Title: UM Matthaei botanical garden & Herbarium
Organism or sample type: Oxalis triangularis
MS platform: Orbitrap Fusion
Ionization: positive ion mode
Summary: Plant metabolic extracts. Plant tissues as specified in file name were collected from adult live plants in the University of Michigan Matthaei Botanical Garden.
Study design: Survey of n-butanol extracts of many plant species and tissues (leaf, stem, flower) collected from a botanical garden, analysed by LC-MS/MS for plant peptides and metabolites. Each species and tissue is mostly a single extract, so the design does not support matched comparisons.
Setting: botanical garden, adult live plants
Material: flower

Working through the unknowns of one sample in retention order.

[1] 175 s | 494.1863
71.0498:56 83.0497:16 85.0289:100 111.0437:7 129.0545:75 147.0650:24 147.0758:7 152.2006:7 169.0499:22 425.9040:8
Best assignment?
[M+NH4]+ of C20H28O13; a weak lead is COc1cc(C(=O)O)ccc1OC1OC(CO)C(O)C(O)C1OC1OC(C)C(O)C(O)C1O or something close to it.
Peaks:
- 71.0498: C4H7O+
- 83.0497: C5H7O+
- 85.0289: C4H5O2+
- 111.0437: C6H7O2+
- 129.0545: C6H9O3+
- 147.0650: C6H11O4+
- 169.0499: C8H9O4+

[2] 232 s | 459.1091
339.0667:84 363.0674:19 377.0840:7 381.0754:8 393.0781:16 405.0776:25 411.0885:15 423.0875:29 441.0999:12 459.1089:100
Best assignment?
Losses from the precursor: H2O to 441.0999, 2 H2O to 423.0875, 3 H2O to 405.0776. Candidate ion formulas, none certain: C21H24NaO8S+, score 0.18.

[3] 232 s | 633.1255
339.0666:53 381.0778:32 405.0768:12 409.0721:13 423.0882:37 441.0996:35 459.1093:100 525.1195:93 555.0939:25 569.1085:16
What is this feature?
Losses from the precursor: CH2O2 + H2O to 569.1085. Candidate ion formulas, none certain: C20H29N2O21+, score 0.36.

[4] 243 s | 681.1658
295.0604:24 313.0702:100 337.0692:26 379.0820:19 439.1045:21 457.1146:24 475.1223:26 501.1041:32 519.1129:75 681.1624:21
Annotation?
[M+H]+ of C30H32O18; a weak lead is O=C(O)CC(=O)OCC1OC(c2c(O)cc(O)c3c(=O)cc(-c4ccc(O)cc4)oc23)C(OC2OC(CO)C(O)C(O)C2O)C(O)C1O or something close to it.
Peaks:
- 295.0604: C17H11O5+
- 313.0702: C17H13O6+
- 379.0820: C21H15O7+
- 439.1045: C23H19O9+
- 457.1146: C23H21O10+
- 475.1223: C23H23O11+
- 501.1041: C24H21O12+
- 519.1129: C24H23O13+
- 681.1624: C30H33O18+ precursor
Ranked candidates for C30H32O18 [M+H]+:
- O=C(O)CC(=O)OCC1OC(c2c(O)cc(O)c3c(=O)cc(-c4ccc(O)cc4)oc23)C(OC2OC(CO)C(O)C(O)C2O)C(O)C1O: 42%
- not listed: 58%

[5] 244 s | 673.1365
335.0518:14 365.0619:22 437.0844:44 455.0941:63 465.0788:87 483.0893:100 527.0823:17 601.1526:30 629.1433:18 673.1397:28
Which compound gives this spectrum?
Tentative composition C29H30NaO17+.
Peaks:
- 335.0518: C17H12NaO6+
- 437.0844: C21H18NaO9+
- 455.0941: C21H20NaO10+
- 465.0788: C22H18NaO10+
- 483.0893: C22H20NaO11+
- 673.1397: C29H30NaO17+ precursor

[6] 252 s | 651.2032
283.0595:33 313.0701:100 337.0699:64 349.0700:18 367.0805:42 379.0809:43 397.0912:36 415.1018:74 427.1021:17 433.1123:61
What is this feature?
Tentative composition C29H35N2O15+.
Peaks:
- 283.0595: C16H11O5+
- 313.0701: C17H13O6+
- 337.0699: C19H13O6+
- 349.0700: C20H13O6+
- 367.0805: C20H15O7+
- 379.0809: C21H15O7+
- 397.0912: C21H17O8+
- 415.1018: C21H19O9+
- 427.1021: C22H19O9+
- 433.1123: C21H21O10+

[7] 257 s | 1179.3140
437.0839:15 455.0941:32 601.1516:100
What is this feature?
Tentative composition C54H60NaO28+. Much of the strong signal is not assigned to this ion.

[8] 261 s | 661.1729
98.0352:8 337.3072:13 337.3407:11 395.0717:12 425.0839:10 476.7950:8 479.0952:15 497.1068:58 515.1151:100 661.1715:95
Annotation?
Likely formula C29H34O16 ([M+Na]+, ion C29H34NaO16+).
Peaks:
- 425.0839: C20H18NaO9+
- 479.0952: C23H20NaO10+
- 497.1068: C23H22NaO11+
- 515.1151: C23H24NaO12+
- 661.1715: C29H34NaO16+ precursor

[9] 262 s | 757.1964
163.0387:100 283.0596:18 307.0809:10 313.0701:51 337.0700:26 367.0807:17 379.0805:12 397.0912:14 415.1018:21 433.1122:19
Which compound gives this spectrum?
[M+H]+ of C36H36O18; a weak lead is O=C(C=Cc1ccc(O)c(O)c1)OCC1OC(OC2C(c3c(O)cc4oc(-c5ccc(O)cc5)cc(=O)c4c3O)OC(CO)C(O)C2O)C(O)C(O)C1O or something close to it.
Peaks:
- 163.0387: C9H7O3+
- 283.0596: C16H11O5+
- 307.0809: C15H15O7+
- 313.0701: C17H13O6+
- 337.0700: C19H13O6+
- 367.0807: C20H15O7+
- 379.0805: C21H15O7+
- 397.0912: C21H17O8+
- 415.1018: C21H19O9+
- 433.1122: C21H21O10+
Ranked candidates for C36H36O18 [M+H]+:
- O=C(C=Cc1ccc(O)c(O)c1)OCC1OC(OC2C(c3c(O)cc4oc(-c5ccc(O)cc5)cc(=O)c4c3O)OC(CO)C(O)C2O)C(O)C(O)C1O: 23%
- Isovitexin 7-O-(6'''-caffeoyl)-glucopyranoside, O=C(C=Cc1ccc(O)c(O)c1)OCC1OC(Oc2cc3oc(-c4ccc(O)cc4)cc(=O)c3c(O)c2C2OC(CO)C(O)C(O)C2O)C(O)C(O)C1O: 8%
- not listed: 69%

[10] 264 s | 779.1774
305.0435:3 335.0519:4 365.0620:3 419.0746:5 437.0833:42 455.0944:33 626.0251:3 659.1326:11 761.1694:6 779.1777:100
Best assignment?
[M+Na]+ of C36H36O18; a weak lead is Isovitexin 7-O-(6'''-caffeoyl)-glucopyranoside, O=C(C=Cc1ccc(O)c(O)c1)OCC1OC(Oc2cc3oc(-c4ccc(O)cc4)cc(=O)c3c(O)c2C2OC(CO)C(O)C(O)C2O)C(O)C(O)C1O or something close to it.
Peaks:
- 335.0519: C17H12NaO6+
- 437.0833: C21H18NaO9+
- 455.0944: C21H20NaO10+
- 761.1694: C36H34NaO17+
- 779.1777: C36H36NaO18+ precursor
Ranked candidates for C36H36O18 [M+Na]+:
- Isovitexin 7-O-(6'''-caffeoyl)-glucopyranoside, O=C(C=Cc1ccc(O)c(O)c1)OCC1OC(Oc2cc3oc(-c4ccc(O)cc4)cc(=O)c3c(O)c2C2OC(CO)C(O)C(O)C2O)C(O)C(O)C1O: 12%
- O=C(C=Cc1ccc(O)c(O)c1)OCC1OC(OC2C(c3c(O)cc4oc(-c5ccc(O)cc5)cc(=O)c4c3O)OC(CO)C(O)C2O)C(O)C(O)C1O: 6%
- not listed: 82%

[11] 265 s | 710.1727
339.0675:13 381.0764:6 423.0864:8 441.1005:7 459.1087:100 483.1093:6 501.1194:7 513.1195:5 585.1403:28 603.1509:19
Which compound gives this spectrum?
Candidate ion formulas, none certain: C34H32NO16+, score 0.59. Top candidate: [M+NH4]+ of C34H28O16. If C34H32NO16+: fragments: 603.1509 C32H27O12+, 585.1403 C32H25O11+, 513.1195 C29H21O9+, 501.1194 C28H21O9+, 483.1093 C28H19O8+, 459.1087 C26H19O8+, 423.0864 C26H15O6+, 381.0764 C24H13O5+.

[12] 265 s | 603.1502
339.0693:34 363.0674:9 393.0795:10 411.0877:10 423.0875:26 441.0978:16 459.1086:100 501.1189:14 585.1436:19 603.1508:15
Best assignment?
Tentative composition C32H27O12+. A better scan would help confirm this.
Peaks:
- 411.0877: C25H15O6+
- 423.0875: C26H15O6+
- 441.0978: C26H17O7+
- 459.1086: C26H19O8+
- 501.1189: C28H21O9+
- 603.1508: C32H27O12+ precursor

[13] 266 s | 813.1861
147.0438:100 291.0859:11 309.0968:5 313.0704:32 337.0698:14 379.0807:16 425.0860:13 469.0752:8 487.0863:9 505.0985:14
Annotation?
Likely formula C38H36O20 ([M+H]+, ion C38H37O20+).
Peaks:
- 147.0438: C9H7O2+
- 291.0859: C15H15O6+
- 309.0968: C15H17O7+
- 313.0704: C17H13O6+
- 337.0698: C19H13O6+
- 379.0807: C21H15O7+
- 425.0860: C22H17O9+
- 469.0752: C23H17O11+
- 487.0863: C23H19O12+
- 505.0985: C23H21O13+

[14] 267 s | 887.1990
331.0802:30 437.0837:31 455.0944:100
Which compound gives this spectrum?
Tentative composition C42H40NaO20+.
Peaks:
- 437.0837: C21H18NaO9+
- 455.0944: C21H20NaO10+

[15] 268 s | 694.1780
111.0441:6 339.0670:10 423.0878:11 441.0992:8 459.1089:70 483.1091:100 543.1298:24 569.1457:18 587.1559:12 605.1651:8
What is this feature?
Small ions: 111.0441 C6H7O2+. Candidate ion formulas, none certain: C34H32NO15+, score 0.38; C22H36N3O22+, score 0.08.
